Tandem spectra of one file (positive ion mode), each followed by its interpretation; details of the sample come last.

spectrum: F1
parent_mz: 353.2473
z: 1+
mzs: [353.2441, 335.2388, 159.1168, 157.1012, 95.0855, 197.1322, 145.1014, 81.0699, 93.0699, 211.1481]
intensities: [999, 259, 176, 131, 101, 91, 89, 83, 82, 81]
Fragments with one fitting formula: 159.1168 C12H15+, 157.1012 C12H13+, 145.1014 C11H13+, 95.0855 C7H11+, 93.0699 C7H9+, 81.0699 C6H9+. No confident formula. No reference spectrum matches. RT = 288 s

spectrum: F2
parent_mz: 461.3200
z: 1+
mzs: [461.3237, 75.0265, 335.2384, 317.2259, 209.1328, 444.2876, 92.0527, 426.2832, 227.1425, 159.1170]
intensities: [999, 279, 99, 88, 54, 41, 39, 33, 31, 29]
Mass differences fit H2O + NH3 to 426.2832. Fragments with one fitting formula: 159.1170 C12H15+. No confident formula. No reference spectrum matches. RT = 288 s

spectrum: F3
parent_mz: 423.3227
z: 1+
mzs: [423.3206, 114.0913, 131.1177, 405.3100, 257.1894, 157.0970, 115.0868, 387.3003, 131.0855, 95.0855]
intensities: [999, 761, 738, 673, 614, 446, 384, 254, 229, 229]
label: ["C24H43N2O4+ precursor", "C6H12NO+", "C6H15N2O+", "C24H41N2O3+", null, "C7H13N2O2+", "C5H11N2O+", "C24H39N2O2+", "C10H11+", "C7H11+"]
C24H43N2O4+; most likely C24H42N2O4 as [M+H]+. No structure assigned. Estimated probability 0.88. RT = 291 s

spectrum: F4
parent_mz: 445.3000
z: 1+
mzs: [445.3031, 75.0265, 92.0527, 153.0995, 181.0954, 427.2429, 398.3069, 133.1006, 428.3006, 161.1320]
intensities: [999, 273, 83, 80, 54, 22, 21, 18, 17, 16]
Fragments with one fitting formula: 161.1320 C12H17+, 133.1006 C10H13+. No confident formula. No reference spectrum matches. RT = 291 s

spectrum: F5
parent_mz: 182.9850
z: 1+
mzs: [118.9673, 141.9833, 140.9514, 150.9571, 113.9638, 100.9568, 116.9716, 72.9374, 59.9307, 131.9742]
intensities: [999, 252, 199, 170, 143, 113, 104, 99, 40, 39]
Likely inorganic or metal-containing ion. Estimated probability 0.80. RT = 292 s

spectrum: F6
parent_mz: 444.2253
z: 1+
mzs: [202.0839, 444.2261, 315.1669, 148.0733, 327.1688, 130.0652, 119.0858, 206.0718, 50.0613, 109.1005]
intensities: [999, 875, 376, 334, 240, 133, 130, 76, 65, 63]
label: ["C10H13NNaO2+", "C25H31N3NaO3+ precursor", "C16H24N2NaO3+", "C7H11NNaO+", "C17H24N2NaO3+", "C9H8N+", "C9H11+", "C13H8N3+", null, "C8H13+"]
Ion formula probably C25H31N3NaO3+. Estimated probability 0.89. RT = 293 s

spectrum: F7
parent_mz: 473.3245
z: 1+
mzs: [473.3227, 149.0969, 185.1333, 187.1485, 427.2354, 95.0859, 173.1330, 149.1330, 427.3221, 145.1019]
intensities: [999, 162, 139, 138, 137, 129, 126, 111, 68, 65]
Fragments with one fitting formula: 149.1330 C11H17+, 95.0859 C7H11+. No confident formula. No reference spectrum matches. RT = 294 s

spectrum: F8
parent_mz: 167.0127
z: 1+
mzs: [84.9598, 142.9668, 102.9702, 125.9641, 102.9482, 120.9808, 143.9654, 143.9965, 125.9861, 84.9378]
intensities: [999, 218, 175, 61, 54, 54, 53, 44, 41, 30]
Likely inorganic or metal-containing ion. Estimated probability 0.80. RT = 297 s

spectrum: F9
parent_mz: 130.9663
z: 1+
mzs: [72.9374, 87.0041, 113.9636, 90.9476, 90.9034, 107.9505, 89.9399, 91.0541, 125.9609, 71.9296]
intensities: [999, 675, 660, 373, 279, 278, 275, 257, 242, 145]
Likely inorganic or metal-containing ion. Estimated probability 0.80. RT = 297 s

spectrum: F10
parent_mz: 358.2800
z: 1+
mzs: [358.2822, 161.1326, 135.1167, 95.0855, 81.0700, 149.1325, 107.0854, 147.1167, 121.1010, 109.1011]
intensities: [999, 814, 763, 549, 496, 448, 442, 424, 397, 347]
Fragments with one fitting formula: 149.1325 C11H17+, 147.1167 C11H15+, 135.1167 C10H15+, 121.1010 C9H13+, 109.1011 C8H13+, 107.0854 C8H11+, 95.0855 C7H11+, 81.0700 C6H9+. No confident formula. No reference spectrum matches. RT = 298 s

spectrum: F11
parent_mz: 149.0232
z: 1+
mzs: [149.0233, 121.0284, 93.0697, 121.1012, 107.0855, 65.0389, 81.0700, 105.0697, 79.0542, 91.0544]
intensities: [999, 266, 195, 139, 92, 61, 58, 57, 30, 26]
Composition C8H5O3+; not identified further. RT = 299 s

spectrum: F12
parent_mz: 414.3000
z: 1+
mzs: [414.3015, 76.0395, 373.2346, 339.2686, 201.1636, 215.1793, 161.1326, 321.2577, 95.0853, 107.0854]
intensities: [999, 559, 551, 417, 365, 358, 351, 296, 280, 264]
label: ["C26H40NO3+ precursor", "C2H6NO2+", null, "C24H35O+", "C15H21+", "C16H23+", "C12H17+", "C24H33+", "C7H11+", "C8H11+"]
[M+H-2H2O]+ of C26H43NO5; probably Glycohyodeoxycholic acid, CC(CCC(=O)NCC(=O)O)C1CCC2C3CC(O)C4CC(O)CCC4(C)C3CCC12C or a near isomer. Likely class: Steroids and steroid derivatives. Estimated probability 0.77. RT = 303 s.
Chance of each structure: 0.12 Glycohyodeoxycholic acid, CC(CCC(=O)NCC(=O)O)C1CCC2C3CC(O)C4CC(O)CCC4(C)C3CCC12C as [M+H-2H2O]+ | 0.11 Glycoursodeoxycholic acid, CC(CCC(=O)NCC(=O)O)C1CCC2C3C(O)CC4CC(O)CCC4(C)C3CCC12C as [M+H-2H2O]+ | 0.04 CC(CCC(=O)NCC(=O)O)C1CCC2C3CC=C4CC(O)CCC4(C)C3CCC12C as [M+H-H2O]+ | 0.73 other

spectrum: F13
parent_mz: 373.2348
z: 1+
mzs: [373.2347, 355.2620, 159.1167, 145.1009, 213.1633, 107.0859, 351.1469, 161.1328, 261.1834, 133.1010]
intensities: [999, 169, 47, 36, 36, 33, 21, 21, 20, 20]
label: ["C21H34NaO4+ precursor", null, "C12H15+", "C11H13+", "C16H21+", "C8H11+", null, "C12H17+", null, "C10H13+"]
Ion formula probably C21H34NaO4+. This scan alone may not settle the call. Estimated probability 0.70. RT = 304 s.
Chance of each structure for C21H34O4 [M+Na]+: 0.11 Tetrahydrodeoxycortisol, CC12CCC(O)CC1CCC1C2CCC2(C)C1CCC2(O)C(=O)CO | 0.89 other

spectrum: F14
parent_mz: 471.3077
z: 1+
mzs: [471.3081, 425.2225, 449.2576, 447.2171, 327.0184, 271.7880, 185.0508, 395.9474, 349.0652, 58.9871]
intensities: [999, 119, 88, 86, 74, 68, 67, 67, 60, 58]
Ion formula probably C27H44NaO5+. This scan alone may not settle the call. RT = 305 s

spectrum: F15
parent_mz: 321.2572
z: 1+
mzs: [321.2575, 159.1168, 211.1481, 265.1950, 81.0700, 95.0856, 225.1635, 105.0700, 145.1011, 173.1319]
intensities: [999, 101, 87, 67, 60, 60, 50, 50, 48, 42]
label: ["C24H33+ precursor", "C12H15+", "C16H19+", "C20H25+", "C6H9+", "C7H11+", "C17H21+", "C8H9+", "C11H13+", "C13H17+"]
Ion formula probably C24H33+. This scan alone may not settle the call. Estimated probability 0.74. RT = 305 s

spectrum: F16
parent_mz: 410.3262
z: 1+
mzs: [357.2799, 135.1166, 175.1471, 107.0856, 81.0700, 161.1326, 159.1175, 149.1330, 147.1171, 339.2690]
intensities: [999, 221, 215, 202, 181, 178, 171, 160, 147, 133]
label: ["C24H37O2+", "C10H15+", "C13H19+", "C8H11+", "C6H9+", "C12H17+", "C12H15+", "C11H17+", "C11H15+", "C24H35O+"]
C24H44NO4+; most likely C24H40O4 as [M+NH4]+. No structure assigned. Likely class: Steroids and steroid derivatives. Estimated probability 0.97. RT = 307 s.
Chance of each structure for C24H40O4 [M+NH4]+: 0.30 Hyodeoxycholic acid, CC(CCC(=O)O)C1CCC2C3CC(O)C4CC(O)CCC4(C)C3CCC12C | 0.10 CC(CCC(=O)O)C1CCC2C3CCC4CC(O)CCC4(C)C3C(O)CC12C | 0.07 1beta,3alpha-Dihydroxy-5beta-cholan-24-oic Acid, CC(CCC(=O)O)C1CCC2C3CCC4CC(O)CC(O)C4(C)C3CCC12C | 0.04 CC(CCC(=O)O)C1CC(O)C2C3CCC4CC(O)CCC4(C)C3CCC12C | 0.49 other

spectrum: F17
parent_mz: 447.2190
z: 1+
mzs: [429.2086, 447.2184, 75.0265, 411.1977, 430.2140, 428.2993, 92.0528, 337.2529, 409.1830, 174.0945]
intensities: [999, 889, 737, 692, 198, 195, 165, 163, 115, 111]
Mass differences fit H2O to 429.2086, 2 H2O to 411.1977. Tentative formulas, best first: C25H35O5S+ (score 0.18, explains 69%). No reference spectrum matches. RT = 308 s

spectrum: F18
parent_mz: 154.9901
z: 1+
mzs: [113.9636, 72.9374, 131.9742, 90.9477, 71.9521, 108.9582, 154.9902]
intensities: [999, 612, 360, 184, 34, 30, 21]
Likely inorganic or metal-containing ion. Estimated probability 0.80. RT = 311 s

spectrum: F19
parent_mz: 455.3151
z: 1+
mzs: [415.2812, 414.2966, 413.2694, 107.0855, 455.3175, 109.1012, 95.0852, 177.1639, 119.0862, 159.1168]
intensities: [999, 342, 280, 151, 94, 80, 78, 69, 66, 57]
Composition C29H43O4+; not identified further. This scan alone may not settle the call. RT = 312 s

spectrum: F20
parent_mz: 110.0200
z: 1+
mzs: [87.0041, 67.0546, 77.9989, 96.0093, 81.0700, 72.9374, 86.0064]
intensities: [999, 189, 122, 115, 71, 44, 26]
Reads as magnesium adduct ion (MgC2H4N3O+). This scan alone may not settle the call. Estimated probability 0.90. RT = 314 s

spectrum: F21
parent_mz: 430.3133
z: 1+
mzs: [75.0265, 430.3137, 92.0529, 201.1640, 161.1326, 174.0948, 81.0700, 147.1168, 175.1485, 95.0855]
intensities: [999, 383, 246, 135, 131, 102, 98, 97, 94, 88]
label: ["C3H7S+", "C27H44NOS+ precursor", "C3H10NS+", "C15H21+", "C12H17+", "C8H16NOS+", "C6H9+", "C11H15+", "C13H19+", "C7H11+"]
C27H44NOS+; most likely C27H47NO3S as [M+H-2H2O]+. No structure assigned. Estimated probability 0.80. RT = 319 s.
Chance of each structure for C27H47NO3S [M+H-2H2O]+: 0.24 CSCCNC(=O)CCC(C)C1CCC2C3C(O)CC4CC(O)CCC4(C)C3CCC12C | 0.11 CSCCNC(=O)CCC(C)C1CCC2C3CC(O)C4CC(O)CCC4(C)C3CCC12C (in silico) | 0.04 CSCCNC(=O)CCC(C)C1CCC2C3CCC4CC(O)CCC4(C)C3CC(O)C12C | 0.61 other

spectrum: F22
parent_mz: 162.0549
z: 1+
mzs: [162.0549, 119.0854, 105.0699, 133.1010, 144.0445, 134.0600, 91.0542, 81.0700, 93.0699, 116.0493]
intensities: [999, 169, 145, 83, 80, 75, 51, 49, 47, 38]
C9H8NO2+; most likely C9H7NO2 as [M+H]+. No structure assigned. RT = 319 s

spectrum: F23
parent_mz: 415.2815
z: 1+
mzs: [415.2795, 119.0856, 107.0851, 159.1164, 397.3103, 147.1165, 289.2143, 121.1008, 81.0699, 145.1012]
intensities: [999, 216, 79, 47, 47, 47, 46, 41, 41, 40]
label: ["C24H40NaO4+ precursor", "C9H11+", "C8H11+", "C12H15+", null, "C11H15+", "C17H30NaO2+", "C9H13+", "C6H9+", "C11H13+"]
[M+Na]+ of C24H40O4; a weak lead is Deoxycholic acid, CC(CCC(=O)O)C1CCC2C3CCC4CC(O)CCC4(C)C3CC(O)C12C or something close to it. Likely class: Steroids and steroid derivatives. Estimated probability 0.57. RT = 320 s.
Chance of each structure for C24H40O4 [M+Na]+: 0.11 3-keto Petromyzonol, CC(CCCO)C1CCC2C3C(O)CC4CC(=O)CCC4(C)C3CC(O)C12C | 0.11 Deoxycholic acid, CC(CCC(=O)O)C1CCC2C3CCC4CC(O)CCC4(C)C3CC(O)C12C | 0.06 CC(CCC(=O)O)C1CCC2C3CCC4CC(O)CCC4(C)C3C(O)CC12C | 0.05 CC(CCC(=O)O)C1CCC2C3CCC4(O)CC(O)CCC4(C)C3CCC12C | 0.04 COC(=O)CC(C)C1CCC2C3C(O)CC4CC(O)CCC4(C)C3CCC12C | 0.63 other

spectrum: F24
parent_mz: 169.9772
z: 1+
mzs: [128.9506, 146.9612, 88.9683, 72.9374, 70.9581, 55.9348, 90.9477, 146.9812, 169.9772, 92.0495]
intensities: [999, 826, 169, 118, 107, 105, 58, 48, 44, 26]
Likely inorganic or metal-containing ion. Estimated probability 0.80. RT = 327 s

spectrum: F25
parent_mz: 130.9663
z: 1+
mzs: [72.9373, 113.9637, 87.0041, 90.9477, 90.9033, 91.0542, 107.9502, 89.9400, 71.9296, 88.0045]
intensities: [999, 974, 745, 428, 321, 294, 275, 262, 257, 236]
Likely inorganic or metal-containing ion. Estimated probability 0.80. RT = 328 s

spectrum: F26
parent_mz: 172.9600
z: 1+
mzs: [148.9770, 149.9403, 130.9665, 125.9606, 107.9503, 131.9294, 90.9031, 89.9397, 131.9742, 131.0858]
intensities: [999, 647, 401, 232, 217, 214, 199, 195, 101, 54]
Likely inorganic or metal-containing ion. Estimated probability 0.80. RT = 330 s

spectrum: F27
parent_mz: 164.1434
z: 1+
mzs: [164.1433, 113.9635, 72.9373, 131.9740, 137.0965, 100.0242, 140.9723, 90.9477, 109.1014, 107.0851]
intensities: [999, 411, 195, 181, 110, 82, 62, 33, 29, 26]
Likely inorganic or metal-containing ion. This scan alone may not settle the call. Estimated probability 0.78. RT = 331 s

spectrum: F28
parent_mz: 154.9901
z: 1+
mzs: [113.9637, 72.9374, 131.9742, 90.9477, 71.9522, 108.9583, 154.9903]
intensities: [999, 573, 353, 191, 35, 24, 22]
Likely inorganic or metal-containing ion. Estimated probability 0.80. RT = 334 s

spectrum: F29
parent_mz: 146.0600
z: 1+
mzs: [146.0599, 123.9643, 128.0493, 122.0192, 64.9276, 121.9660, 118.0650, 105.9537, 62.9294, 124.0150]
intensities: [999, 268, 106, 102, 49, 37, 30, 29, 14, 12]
Composition C9H8NO+; not identified further. RT = 335 s

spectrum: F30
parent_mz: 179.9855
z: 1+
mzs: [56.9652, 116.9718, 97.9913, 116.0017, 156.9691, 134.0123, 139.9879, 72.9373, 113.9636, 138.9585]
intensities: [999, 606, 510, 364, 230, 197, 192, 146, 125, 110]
Likely inorganic or metal-containing ion. Estimated probability 0.80. RT = 337 s

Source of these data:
Organism: Rattus
Instrument: Q Exactive
Preparation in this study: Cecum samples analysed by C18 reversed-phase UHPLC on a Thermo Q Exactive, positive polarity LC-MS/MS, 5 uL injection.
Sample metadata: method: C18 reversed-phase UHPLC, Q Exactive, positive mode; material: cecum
Dataset: SEED - Rat Cecum
Keywords: SEED, CMI, rat, cecum
